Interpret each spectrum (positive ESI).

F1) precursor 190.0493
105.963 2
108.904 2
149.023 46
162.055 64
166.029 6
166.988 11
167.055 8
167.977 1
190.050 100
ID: Best ion formula, uncertain: C10H8NO3+. The call may need more than this one scan. Estimated probability 0.84. RT = 605 s.
Fragment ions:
149.023 C8H5O3+ (C2H3N lost)
162.055 C9H8NO2+ (CO lost)
190.050 precursor

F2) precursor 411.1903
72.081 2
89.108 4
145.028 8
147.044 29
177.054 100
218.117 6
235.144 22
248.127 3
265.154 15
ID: Likely COc1cc(C=CC(=O)NCCCCNC(=O)C=Cc2ccc(O)cc2)ccc1O (C23H26N2O5, [M+H]+). Estimated probability 0.72. RT = 605 s.
Candidates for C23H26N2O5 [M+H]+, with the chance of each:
COc1cc(C=CC(=O)NCCCCNC(=O)C=Cc2ccc(O)cc2)ccc1O (0.72)
Coumaroyl feruloylputrescine, COc1cc(C=CC(=O)N(CCCCN)C(=O)C=Cc2ccc(O)cc2)ccc1O (0.04)
none of these (0.24)
Fragment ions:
89.108 C4H13N2+
145.028 C9H5O2+
147.044 C9H7O2+ coumaroyl acylium
177.054 C10H9O3+ feruloyl acylium
218.117 C13H16NO2+
235.144 C13H19N2O2+
265.154 C14H21N2O3+

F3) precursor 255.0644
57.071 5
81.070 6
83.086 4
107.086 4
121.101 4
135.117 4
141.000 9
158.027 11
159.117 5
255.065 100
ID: By mass alone: 83.086 C6H11+, 81.070 C6H9+. RT = 606 s

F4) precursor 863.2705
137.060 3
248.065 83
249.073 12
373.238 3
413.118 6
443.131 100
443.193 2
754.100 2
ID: Best ion formula, uncertain: C42H48NaO18+. Estimated probability 0.62. RT = 606 s.
Fragment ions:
248.065 C11H13NaO5+•
249.073 C11H14NaO5+
413.118 C29H17O3+
443.131 C21H24NaO9+

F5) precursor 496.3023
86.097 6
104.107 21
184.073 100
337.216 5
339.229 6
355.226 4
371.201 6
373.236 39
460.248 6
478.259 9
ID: Probably PC 15:0, C23H46NO8P, as [M+H]+. Estimated probability 0.77. RT = 607 s.
Fragment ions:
86.097 C5H12N+
104.107 C5H14NO+
184.073 C5H15NO4P+
339.229 C16H36O5P+

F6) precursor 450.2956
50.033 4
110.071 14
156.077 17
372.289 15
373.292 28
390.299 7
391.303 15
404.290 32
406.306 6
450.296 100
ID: Losses from the precursor: CO2 to 406.306, CH2O2 to 404.290. By mass alone: 156.077 C6H10N3O2+, 110.071 C5H8N3+. Possible markers: 110.071 (histidine immonium). RT = 607 s

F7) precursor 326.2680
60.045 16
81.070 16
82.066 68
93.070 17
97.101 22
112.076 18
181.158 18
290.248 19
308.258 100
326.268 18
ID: A weak lead: SPB 19:3;O3, C19H35NO3, [M+H]+. Estimated probability 0.74. RT = 608 s.
Fragment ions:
60.045 C2H6NO+
81.070 C6H9+
82.066 C5H8N+
93.070 C7H9+
97.101 C7H13+
112.076 C6H10NO+
181.158 C12H21O+
290.248 C19H32NO+ (2 H2O lost)
308.258 C19H34NO2+ (H2O lost)
326.268 precursor

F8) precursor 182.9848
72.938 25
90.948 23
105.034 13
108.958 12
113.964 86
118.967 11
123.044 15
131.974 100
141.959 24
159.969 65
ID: Not annotated. RT = 608 s

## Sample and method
Sample origin: Mus musculus
This injection: treatment: high-fat diet
Title: The effect of Hyperoside in High-fat Fed mus on Metabolism
Tags: hyperin, intestinal flora, transcriptomics, metabolomics
Repository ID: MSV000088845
